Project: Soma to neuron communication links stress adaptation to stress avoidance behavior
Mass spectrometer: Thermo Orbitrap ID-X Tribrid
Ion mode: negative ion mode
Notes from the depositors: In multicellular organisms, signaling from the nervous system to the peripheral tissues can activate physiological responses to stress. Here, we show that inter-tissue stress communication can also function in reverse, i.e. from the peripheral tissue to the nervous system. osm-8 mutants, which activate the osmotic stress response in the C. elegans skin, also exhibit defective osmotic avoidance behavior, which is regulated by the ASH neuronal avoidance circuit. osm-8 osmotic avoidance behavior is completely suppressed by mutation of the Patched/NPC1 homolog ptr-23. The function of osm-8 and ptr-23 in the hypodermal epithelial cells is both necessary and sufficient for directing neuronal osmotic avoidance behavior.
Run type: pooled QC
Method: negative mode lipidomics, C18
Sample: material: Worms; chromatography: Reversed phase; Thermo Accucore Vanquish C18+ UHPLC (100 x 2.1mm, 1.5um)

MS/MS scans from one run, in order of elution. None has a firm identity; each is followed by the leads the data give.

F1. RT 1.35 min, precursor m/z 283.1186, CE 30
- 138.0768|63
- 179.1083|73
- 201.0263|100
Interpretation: Best ion formula, uncertain: C14H19O6-. This scan alone may not settle the call. The spectrum may be mixed.

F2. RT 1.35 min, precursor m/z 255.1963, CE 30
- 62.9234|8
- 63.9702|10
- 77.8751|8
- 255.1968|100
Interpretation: Best ion formula, uncertain: C15H27O3-. This scan alone may not settle the call. The spectrum may be mixed.

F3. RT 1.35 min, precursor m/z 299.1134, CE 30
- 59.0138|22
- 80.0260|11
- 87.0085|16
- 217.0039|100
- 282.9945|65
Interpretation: Unassigned. The spectrum may be mixed.

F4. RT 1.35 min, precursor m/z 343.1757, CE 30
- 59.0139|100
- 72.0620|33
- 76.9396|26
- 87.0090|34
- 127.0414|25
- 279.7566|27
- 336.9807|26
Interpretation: Best ion formula, uncertain: C17H27O7-. The spectrum may be mixed.

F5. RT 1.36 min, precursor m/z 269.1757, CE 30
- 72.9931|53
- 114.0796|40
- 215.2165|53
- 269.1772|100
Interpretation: Best ion formula, uncertain: C15H25O4-. The spectrum may be mixed.

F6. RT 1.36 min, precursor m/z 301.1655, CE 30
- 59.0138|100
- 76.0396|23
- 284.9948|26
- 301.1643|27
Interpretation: Best ion formula, uncertain: C15H25O6-. The spectrum may be mixed.
Fragment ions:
- 59.0138 = C2H3O2-
- 301.1643 = precursor

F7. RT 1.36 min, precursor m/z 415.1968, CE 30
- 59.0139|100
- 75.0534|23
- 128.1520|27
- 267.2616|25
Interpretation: Best ion formula, uncertain: C20H31O9-. The spectrum may be mixed.
Fragment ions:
- 59.0139 = C2H3O2-

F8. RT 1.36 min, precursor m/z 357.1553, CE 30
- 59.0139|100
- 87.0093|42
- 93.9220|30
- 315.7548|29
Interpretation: Best ion formula, uncertain: C17H25O8-. The spectrum may be mixed.
Fragment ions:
- 59.0139 = C2H3O2-
- 87.0093 = C3H3O3-

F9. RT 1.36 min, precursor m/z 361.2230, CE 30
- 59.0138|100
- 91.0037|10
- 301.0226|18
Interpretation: Best ion formula, uncertain: C18H33O7-. The spectrum may be mixed.
Fragment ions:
- 59.0138 = C2H3O2-
- 91.0037 = C2H3O4-

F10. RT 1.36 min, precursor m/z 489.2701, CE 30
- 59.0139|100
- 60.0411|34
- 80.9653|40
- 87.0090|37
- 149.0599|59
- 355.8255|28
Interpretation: Best ion formula, uncertain: C24H41O10-. Another ion of the same compound would help confirm this. The spectrum may be mixed.
Fragment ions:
- 59.0139 = C2H3O2-
- 87.0090 = C3H3O3-
- 149.0599 = C9H9O2-

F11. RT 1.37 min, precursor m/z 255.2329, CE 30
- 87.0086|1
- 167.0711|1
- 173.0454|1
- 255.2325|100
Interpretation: Best ion formula, uncertain: C16H31O2-. This scan alone may not settle the call.

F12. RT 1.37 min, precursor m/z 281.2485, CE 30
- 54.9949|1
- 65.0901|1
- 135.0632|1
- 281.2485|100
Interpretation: Ion formula C18H33O2-; adduct and structure open. This scan alone may not settle the call.

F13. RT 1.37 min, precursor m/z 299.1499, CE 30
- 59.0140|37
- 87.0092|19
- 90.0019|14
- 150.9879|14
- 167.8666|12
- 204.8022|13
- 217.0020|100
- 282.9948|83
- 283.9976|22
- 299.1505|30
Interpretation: Best ion formula, uncertain: C15H23O6-. Another ion of the same compound would help confirm this. The spectrum may be mixed.

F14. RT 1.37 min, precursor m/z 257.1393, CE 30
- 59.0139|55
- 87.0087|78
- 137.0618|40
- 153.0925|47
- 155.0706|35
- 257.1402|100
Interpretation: Best ion formula, uncertain: C13H21O5-. The spectrum may be mixed.
Fragment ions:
- 59.0139 = C2H3O2-
- 87.0087 = C3H3O3-
- 153.0925 = C9H13O2-
- 155.0706 = C8H11O3-
- 257.1402 = precursor

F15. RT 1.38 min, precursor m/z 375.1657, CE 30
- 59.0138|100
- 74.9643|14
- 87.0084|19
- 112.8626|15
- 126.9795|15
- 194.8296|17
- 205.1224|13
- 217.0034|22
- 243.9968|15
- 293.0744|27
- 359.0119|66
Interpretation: Best ion formula, uncertain: C17H27O9-. This scan alone may not settle the call. Some main peaks are unassigned, so the spectrum may be mixed. The spectrum may be mixed.

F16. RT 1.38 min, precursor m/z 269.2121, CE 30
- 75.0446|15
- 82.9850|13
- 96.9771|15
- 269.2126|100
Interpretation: Best ion formula, uncertain: C16H29O3-. This scan alone may not settle the call. The spectrum may be mixed.

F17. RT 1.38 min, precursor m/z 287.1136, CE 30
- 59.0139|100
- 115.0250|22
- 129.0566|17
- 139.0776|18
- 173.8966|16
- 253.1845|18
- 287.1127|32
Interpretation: Ion formula C13H19O7-; adduct and structure open. This scan alone may not settle the call.
Fragment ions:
- 59.0139 = C2H3O2-
- 129.0566 = C6H9O3-
- 287.1127 = precursor

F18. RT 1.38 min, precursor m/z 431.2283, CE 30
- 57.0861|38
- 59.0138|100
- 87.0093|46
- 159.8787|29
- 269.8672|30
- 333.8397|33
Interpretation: Best ion formula, uncertain: C21H35O9-. This scan alone may not settle the call. The spectrum may be mixed.
Fragment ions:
- 59.0138 = C2H3O2-
- 87.0093 = C3H3O3-

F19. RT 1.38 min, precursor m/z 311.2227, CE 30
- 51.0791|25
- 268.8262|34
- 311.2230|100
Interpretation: Best ion formula, uncertain: C18H31O4-. This scan alone may not settle the call. The spectrum may be mixed.

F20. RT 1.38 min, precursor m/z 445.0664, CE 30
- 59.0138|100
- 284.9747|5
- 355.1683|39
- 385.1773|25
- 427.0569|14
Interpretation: Unknown. The spectrum may be mixed.

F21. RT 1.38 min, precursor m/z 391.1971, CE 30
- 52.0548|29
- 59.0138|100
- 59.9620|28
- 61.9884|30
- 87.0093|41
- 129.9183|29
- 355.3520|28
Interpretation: Best ion formula, uncertain: C18H31O9-. This scan alone may not settle the call. Some main peaks are unassigned, so the spectrum may be mixed. The spectrum may be mixed.

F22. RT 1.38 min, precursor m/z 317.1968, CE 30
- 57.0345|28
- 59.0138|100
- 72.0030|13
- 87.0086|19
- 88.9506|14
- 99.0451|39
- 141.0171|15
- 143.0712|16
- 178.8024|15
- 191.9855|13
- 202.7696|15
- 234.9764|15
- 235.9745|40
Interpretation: Best ion formula, uncertain: C16H29O6-. The spectrum may be mixed.
Fragment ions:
- 57.0345 = C3H5O-
- 59.0138 = C2H3O2-
- 87.0086 = C3H3O3-
- 99.0451 = C5H7O2-
- 143.0712 = C7H11O3-

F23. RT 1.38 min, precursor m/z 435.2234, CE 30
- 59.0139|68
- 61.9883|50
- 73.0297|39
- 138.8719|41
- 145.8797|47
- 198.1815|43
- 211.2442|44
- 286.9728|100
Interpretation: Best ion formula, uncertain: C20H35O10-. This scan alone may not settle the call. Some main peaks are unassigned, so the spectrum may be mixed. The spectrum may be mixed.

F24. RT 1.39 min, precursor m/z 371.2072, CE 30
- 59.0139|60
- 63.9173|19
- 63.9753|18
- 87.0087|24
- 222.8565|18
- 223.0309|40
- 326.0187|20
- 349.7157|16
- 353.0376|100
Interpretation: Ion formula C19H31O7-; adduct and structure open. This scan alone may not settle the call. Some main peaks are unassigned, so the spectrum may be mixed. The spectrum may be mixed.

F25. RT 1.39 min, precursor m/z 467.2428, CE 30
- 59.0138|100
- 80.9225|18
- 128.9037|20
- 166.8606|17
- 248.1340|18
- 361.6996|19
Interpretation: Ranked ion formulas (unconfirmed): C22H36N4O5P- (45% of fragment height).

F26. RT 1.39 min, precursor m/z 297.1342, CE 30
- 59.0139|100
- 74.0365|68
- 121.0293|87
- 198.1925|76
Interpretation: Best ion formula, uncertain: C15H21O6-. The spectrum may be mixed.
Fragment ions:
- 59.0139 = C2H3O2-
- 121.0293 = C7H5O2-

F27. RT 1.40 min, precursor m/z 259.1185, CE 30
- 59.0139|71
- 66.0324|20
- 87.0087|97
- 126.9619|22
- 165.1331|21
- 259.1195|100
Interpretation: Likely formula C12H20O6 ([M-H]-, ion C12H19O6-).
Candidates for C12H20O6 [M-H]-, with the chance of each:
- 8-[(2S,4S)-2,4-dihydroxy-3-oxooxolan-2-yl]octanoic acid, O=C(O)CCCCCCCC1(O)OCC(O)C1=O, p=0.18
- other, p=0.82
Fragment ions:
- 59.0139 = C2H3O2-
- 87.0087 = C3H3O3-
- 259.1195 = precursor

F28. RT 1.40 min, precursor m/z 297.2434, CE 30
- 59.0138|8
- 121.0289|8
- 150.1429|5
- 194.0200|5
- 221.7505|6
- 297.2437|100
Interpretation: Ion formula C18H33O3-; adduct and structure open. The spectrum may be mixed.

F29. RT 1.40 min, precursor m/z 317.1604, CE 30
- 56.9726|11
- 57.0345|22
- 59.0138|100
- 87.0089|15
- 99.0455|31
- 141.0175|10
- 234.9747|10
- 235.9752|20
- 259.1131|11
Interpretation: Best ion formula, uncertain: C15H25O7-. The spectrum may be mixed.
Fragment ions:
- 57.0345 = C3H5O-
- 59.0138 = C2H3O2-
- 87.0089 = C3H3O3-
- 99.0455 = C5H7O2-
